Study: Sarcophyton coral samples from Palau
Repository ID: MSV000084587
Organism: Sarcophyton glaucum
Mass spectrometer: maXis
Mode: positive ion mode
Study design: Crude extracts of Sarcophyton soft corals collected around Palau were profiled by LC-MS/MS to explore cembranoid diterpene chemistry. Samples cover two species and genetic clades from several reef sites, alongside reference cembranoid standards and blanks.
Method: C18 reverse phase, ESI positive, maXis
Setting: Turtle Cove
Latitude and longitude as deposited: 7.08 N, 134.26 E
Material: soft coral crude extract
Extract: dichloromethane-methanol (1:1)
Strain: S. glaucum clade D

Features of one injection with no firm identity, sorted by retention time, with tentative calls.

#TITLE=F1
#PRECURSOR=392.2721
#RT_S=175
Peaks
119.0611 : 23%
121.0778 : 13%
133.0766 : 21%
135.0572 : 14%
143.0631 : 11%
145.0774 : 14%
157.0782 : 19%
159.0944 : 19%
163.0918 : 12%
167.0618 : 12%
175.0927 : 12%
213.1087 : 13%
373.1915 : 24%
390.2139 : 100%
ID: Not annotated.

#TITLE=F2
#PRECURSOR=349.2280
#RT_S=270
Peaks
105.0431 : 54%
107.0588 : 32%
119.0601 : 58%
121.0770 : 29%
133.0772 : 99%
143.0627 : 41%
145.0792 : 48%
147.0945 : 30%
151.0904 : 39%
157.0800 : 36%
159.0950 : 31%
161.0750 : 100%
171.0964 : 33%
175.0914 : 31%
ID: Small ions: 119.0601 C7H7N2+.

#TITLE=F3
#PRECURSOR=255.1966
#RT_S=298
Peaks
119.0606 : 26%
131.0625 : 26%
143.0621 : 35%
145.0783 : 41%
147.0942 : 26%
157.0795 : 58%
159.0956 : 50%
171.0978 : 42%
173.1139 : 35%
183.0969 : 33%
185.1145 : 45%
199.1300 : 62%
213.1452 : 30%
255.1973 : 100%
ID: No annotation.

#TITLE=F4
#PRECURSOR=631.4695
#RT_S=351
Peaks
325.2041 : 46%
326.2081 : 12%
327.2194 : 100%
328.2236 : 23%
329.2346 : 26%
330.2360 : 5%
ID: Formula candidates: C37H63N2O6+ (score 0.28, explains 90%).

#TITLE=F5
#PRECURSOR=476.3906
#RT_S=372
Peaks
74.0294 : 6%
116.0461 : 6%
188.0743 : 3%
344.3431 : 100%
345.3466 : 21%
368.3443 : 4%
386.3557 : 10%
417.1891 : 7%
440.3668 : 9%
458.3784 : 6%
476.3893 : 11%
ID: Formula candidates: C33H50NO+ (score 0.80, explains 42%). The first would be C33H49NO as [M+H]+.

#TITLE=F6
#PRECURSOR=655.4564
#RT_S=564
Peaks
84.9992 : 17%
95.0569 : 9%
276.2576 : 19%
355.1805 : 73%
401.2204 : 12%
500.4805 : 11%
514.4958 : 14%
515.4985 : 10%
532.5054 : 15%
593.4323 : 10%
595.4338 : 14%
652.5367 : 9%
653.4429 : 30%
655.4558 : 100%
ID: Precursor loses C2H4O2 to 595.4338.

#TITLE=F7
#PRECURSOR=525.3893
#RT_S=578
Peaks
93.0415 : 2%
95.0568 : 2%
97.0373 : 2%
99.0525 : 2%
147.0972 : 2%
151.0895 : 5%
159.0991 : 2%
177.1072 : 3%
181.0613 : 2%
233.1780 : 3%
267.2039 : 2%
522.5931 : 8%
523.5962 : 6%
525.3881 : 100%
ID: Not annotated.

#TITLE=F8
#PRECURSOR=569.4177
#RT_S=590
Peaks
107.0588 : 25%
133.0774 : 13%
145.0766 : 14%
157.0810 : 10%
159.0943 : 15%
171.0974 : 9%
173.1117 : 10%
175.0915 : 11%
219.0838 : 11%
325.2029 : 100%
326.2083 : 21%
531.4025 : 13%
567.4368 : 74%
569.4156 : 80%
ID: Not annotated.

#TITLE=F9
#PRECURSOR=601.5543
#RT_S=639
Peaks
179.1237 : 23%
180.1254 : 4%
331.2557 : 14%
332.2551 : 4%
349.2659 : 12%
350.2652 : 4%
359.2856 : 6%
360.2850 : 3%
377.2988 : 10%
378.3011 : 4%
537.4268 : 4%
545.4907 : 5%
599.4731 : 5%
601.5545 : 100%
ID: Precursor loses C4H8 to 545.4907.

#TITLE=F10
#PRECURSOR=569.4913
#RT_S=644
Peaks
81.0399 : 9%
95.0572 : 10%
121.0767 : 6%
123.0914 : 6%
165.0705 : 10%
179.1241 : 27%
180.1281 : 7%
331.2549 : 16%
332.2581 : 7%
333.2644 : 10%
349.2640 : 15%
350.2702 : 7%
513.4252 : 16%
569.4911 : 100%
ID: Small ions: 165.0705 C13H9+, 123.0914 C7H11N2+.

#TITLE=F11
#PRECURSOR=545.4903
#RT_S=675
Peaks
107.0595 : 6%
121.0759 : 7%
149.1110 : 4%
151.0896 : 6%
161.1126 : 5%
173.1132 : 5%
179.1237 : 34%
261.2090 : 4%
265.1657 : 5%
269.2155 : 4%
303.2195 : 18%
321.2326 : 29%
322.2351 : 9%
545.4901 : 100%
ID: Unassigned.
